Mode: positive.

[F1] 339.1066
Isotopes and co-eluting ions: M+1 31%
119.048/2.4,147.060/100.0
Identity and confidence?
Likely siloxane background ion. A better scan would help confirm this. Confidence 0.93. Eluted at 1212 s. CE 35.

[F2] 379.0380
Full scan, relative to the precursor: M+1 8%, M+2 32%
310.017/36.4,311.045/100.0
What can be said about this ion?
Likely inorganic or metal-containing ion. A better scan would help confirm this. Confidence 0.78. Eluted at 1212 s. CE 35.

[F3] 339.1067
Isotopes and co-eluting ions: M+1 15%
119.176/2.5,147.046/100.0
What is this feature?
Likely siloxane background ion. A better scan would help confirm this. Confidence 0.93. Eluted at 1214 s. CE 35.

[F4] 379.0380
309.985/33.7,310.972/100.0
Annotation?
Likely inorganic or metal-containing ion. A better scan would help confirm this. Confidence 0.78. Eluted at 1214 s. CE 35.

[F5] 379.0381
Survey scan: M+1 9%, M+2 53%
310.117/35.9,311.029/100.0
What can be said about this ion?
Likely inorganic or metal-containing ion. A better scan would help confirm this. Confidence 0.78. Eluted at 1216 s. CE 35.

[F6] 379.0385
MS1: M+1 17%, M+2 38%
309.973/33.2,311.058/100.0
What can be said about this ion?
Likely inorganic or metal-containing ion. A better scan would help confirm this. Confidence 0.78. Eluted at 1218 s. CE 35.

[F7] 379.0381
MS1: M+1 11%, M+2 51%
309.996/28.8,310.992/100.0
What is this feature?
Likely inorganic or metal-containing ion. A better scan would help confirm this. Confidence 0.78. Eluted at 1220 s. CE 35.

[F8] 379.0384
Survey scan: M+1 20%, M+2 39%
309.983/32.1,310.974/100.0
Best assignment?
Likely inorganic or metal-containing ion. A better scan would help confirm this. Confidence 0.78. Eluted at 1223 s. CE 35.

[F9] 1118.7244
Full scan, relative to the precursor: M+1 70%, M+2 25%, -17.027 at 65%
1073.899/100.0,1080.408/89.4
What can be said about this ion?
Ion formula probably C60H96N9O11+. This ion alone may not settle the call. Some main peaks are unassigned, so the spectrum may be mixed. Eluted at 1224 s. CE 35.

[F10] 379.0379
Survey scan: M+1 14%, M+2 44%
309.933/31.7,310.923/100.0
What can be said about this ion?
Likely inorganic or metal-containing ion. A better scan would help confirm this. Confidence 0.78. Eluted at 1225 s. CE 35.

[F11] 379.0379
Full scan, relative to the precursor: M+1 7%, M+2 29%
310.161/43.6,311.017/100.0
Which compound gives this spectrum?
Likely inorganic or metal-containing ion. A better scan would help confirm this. Confidence 0.78. Eluted at 1244 s. CE 35.

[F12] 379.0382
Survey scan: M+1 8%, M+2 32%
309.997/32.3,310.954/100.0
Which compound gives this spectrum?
Likely inorganic or metal-containing ion. A better scan would help confirm this. Confidence 0.78. Eluted at 1247 s. CE 35.

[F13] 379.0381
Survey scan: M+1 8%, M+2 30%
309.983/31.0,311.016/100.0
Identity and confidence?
Likely inorganic or metal-containing ion. A better scan would help confirm this. Confidence 0.78. Eluted at 1248 s. CE 35.

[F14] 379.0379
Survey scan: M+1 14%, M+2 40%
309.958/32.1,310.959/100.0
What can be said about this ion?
Likely inorganic or metal-containing ion. A better scan would help confirm this. Confidence 0.78. Eluted at 1251 s. CE 35.

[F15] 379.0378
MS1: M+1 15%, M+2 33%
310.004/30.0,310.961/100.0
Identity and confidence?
Likely inorganic or metal-containing ion. A better scan would help confirm this. Confidence 0.78. Eluted at 1253 s. CE 35.

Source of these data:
Study organism: Brassica oleracea var. capitata
Acquired on: LTQ-FT (Thermo Fisher Scientific)
Sample metadata: tissue: leaf; cultivar: YR Tenkuu; organism: Brassica oleracea var. capitata
Data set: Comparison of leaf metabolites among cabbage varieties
